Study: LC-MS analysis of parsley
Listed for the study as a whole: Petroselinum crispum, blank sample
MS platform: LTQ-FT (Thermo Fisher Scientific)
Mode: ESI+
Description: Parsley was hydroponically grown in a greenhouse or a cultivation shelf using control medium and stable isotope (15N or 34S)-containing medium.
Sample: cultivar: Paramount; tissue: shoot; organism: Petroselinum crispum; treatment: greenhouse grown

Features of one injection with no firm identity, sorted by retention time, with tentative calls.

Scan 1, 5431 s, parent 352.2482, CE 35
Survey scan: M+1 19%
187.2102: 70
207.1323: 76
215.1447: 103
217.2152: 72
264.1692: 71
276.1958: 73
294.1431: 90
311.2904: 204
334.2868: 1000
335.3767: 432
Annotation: Ion formula probably C20H34NO4+. Much of the strong signal is not assigned to this ion.

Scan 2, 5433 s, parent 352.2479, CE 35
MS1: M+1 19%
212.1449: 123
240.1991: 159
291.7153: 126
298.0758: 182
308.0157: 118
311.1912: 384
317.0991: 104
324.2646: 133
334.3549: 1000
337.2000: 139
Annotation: Ion formula probably C20H34NO4+. Much of the strong signal is not assigned to this ion.

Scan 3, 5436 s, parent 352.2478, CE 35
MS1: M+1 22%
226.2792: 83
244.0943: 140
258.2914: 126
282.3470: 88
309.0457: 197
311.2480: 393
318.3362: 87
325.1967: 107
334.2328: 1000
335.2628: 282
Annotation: Ion formula probably C20H34NO4+.

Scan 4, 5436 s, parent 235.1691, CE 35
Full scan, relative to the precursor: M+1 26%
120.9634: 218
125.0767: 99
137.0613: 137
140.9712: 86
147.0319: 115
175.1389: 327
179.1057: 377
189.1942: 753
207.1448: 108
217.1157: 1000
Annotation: Ion formula probably C15H23O2+. Much of the strong signal is not assigned to this ion.

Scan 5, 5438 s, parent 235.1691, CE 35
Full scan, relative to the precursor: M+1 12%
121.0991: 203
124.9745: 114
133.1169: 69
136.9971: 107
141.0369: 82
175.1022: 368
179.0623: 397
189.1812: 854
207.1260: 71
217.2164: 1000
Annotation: The ion is C15H23O2+. This scan alone may not settle the call. Much of the strong signal is not assigned to this ion.

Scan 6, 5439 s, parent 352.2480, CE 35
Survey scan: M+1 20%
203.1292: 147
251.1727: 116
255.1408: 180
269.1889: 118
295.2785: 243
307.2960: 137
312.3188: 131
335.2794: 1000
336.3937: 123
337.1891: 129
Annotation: Ion formula probably C20H34NO4+. Much of the strong signal is not assigned to this ion.

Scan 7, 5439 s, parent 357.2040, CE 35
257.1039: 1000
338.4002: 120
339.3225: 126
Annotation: Ion formula probably C20H30NaO4+. Another ion of the same compound would help confirm this. Much of the strong signal is not assigned to this ion. The spectrum may be mixed.

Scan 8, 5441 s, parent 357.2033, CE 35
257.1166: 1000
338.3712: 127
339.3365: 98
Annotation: Ion formula probably C20H30NaO4+. Another ion of the same compound would help confirm this. The spectrum may be mixed.

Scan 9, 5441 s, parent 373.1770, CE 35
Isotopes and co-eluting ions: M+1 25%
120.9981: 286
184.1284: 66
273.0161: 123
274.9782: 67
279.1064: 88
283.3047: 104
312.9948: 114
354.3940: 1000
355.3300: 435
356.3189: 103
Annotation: Ion formula probably C20H30KO4+. Another ion of the same compound would help confirm this. Much of the strong signal is not assigned to this ion.

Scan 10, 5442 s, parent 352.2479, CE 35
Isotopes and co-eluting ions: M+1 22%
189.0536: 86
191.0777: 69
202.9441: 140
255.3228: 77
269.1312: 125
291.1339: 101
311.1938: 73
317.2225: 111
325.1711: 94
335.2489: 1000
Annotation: Ion formula probably C20H34NO4+. Much of the strong signal is not assigned to this ion.

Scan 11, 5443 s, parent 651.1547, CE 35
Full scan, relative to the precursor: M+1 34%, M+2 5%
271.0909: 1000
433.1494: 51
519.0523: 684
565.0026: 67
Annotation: The ion is C29H31O17+. This scan alone may not settle the call. Much of the strong signal is not assigned to this ion.

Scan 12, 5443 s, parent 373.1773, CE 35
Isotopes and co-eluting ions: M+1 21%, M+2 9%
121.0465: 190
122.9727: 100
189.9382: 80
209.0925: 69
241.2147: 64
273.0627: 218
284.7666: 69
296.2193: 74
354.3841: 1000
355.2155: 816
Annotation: Ion formula probably C20H30KO4+. Another ion of the same compound would help confirm this. Much of the strong signal is not assigned to this ion.

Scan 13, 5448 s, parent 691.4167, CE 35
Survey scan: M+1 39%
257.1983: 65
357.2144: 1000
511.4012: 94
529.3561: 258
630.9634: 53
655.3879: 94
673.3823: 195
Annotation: Candidate ion formulas, none certain: C37H59N2O10+ 0.11.

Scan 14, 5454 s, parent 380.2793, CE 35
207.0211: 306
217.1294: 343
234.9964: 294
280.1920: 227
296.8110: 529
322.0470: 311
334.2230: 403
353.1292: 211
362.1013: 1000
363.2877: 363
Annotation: Ion formula probably C22H38NO4+. Much of the strong signal is not assigned to this ion. The spectrum may be mixed.

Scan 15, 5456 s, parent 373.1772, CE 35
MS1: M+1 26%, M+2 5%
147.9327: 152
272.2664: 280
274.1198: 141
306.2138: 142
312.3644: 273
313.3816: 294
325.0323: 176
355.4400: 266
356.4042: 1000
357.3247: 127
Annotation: Ion formula probably C20H30KO4+. Another ion of the same compound would help confirm this. Much of the strong signal is not assigned to this ion.

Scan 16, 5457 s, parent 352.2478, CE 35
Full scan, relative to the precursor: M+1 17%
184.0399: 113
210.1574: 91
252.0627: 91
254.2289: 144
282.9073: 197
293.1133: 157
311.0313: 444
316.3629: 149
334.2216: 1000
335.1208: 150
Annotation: Ion formula probably C20H34NO4+. Much of the strong signal is not assigned to this ion.

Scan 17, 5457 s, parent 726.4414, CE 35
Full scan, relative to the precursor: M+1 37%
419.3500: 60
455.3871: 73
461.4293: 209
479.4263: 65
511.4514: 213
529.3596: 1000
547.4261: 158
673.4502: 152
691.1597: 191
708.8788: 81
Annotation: Ion formula probably C38H64NO12+. Confidence 0.57.
Peak formulas, by exact mass: 455.3871: C31H51O2+; 479.4263: C34H55O+; 511.4514: C35H59O2+; 529.3596: C25H53O11+

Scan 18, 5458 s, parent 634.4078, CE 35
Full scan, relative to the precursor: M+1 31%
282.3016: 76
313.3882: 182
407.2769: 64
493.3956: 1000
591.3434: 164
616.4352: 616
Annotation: Ion formula probably C32H61NO9P+.

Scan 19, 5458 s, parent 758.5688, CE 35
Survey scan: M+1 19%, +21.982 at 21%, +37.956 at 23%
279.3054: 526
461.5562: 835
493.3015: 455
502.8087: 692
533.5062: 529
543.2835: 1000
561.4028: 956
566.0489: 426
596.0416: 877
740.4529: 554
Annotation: Ion formula probably C42H81NO8P+. Much of the strong signal is not assigned to this ion.

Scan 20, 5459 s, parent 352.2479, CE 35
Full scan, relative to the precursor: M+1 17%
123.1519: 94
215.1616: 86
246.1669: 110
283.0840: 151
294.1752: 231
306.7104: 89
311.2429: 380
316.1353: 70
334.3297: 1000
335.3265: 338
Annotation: Ion formula probably C20H34NO4+. Much of the strong signal is not assigned to this ion.

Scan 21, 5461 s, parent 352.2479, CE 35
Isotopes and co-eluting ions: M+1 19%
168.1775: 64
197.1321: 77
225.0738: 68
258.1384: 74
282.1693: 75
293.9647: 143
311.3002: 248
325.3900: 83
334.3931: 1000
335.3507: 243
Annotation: Ion formula probably C20H34NO4+. This scan alone may not settle the call. Much of the strong signal is not assigned to this ion.

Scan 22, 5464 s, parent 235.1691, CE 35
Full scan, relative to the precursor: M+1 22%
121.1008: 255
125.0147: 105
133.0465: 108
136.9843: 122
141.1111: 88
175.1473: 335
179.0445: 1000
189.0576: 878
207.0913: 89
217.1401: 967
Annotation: Ion formula probably C15H23O2+. Much of the strong signal is not assigned to this ion.

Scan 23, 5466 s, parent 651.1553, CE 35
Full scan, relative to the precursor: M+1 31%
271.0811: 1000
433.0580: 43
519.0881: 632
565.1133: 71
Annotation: The ion is C29H31O17+. This scan alone may not settle the call. Confidence 0.98.
Peak formulas, by exact mass: 271.0811: C12H15O7+

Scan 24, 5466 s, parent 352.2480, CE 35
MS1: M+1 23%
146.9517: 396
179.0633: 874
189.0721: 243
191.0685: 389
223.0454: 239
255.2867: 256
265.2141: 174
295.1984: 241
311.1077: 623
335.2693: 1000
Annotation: Ion formula probably C20H34NO4+. Much of the strong signal is not assigned to this ion.

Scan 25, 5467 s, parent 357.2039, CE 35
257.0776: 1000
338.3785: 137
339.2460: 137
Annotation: Ion formula probably C20H30NaO4+. Another ion of the same compound would help confirm this. Confidence 0.61. The spectrum may be mixed.
Peak formulas, by exact mass: 257.0776: C13H14NaO4+

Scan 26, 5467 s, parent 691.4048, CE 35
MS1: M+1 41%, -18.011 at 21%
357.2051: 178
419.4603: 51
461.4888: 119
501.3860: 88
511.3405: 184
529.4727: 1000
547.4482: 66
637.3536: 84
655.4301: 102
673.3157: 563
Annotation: Neutral losses: HCl to 655.4301, C6H12O6 to 511.3405.

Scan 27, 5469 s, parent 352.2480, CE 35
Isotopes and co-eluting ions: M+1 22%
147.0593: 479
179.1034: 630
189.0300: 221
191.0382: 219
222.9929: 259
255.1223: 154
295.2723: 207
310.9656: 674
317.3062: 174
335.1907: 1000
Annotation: Ion formula probably C20H34NO4+. Much of the strong signal is not assigned to this ion.

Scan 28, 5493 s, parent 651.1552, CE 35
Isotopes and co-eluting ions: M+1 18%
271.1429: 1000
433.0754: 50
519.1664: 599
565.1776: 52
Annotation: Candidate ion formulas, none certain: C21H37N2O17P2+ 0.19.

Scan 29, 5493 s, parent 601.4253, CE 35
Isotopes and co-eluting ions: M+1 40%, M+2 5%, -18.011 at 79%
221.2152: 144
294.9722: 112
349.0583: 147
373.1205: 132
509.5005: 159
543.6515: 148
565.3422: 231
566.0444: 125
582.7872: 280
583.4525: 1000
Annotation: Ion formula probably C40H57O4+. This scan alone may not settle the call. Much of the strong signal is not assigned to this ion.

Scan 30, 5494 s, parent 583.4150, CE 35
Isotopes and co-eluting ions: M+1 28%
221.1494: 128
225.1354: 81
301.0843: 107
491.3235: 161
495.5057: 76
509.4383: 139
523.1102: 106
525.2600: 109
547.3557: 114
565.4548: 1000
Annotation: Ion formula probably C40H55O3+. Another ion of the same compound would help confirm this. Much of the strong signal is not assigned to this ion.

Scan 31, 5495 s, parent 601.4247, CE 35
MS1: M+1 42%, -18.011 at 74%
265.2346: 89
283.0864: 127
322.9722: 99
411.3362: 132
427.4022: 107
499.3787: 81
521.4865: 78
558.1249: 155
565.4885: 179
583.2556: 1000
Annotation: Ion formula probably C40H57O4+. This scan alone may not settle the call. Much of the strong signal is not assigned to this ion.

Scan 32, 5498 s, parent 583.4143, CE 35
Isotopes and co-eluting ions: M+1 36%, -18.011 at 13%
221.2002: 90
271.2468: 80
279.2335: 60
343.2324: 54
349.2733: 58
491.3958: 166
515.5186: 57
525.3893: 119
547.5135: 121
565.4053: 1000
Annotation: Ion formula probably C40H55O3+. Another ion of the same compound would help confirm this. Confidence 0.71.
Peak formulas, by exact mass: 349.2733: C22H37O3+; 565.4053: C40H53O2+ loss of H2O

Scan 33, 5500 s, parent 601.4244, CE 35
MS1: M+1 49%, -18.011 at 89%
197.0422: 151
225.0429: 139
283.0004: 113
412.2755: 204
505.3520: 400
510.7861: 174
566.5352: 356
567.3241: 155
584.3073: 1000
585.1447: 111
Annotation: Ion formula probably C40H57O4+. This scan alone may not settle the call. Much of the strong signal is not assigned to this ion.

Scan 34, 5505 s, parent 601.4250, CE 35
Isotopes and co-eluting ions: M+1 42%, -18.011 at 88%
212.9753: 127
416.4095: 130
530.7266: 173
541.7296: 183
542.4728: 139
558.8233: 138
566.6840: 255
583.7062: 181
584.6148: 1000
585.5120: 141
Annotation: Ion formula probably C40H57O4+. This scan alone may not settle the call. Much of the strong signal is not assigned to this ion.
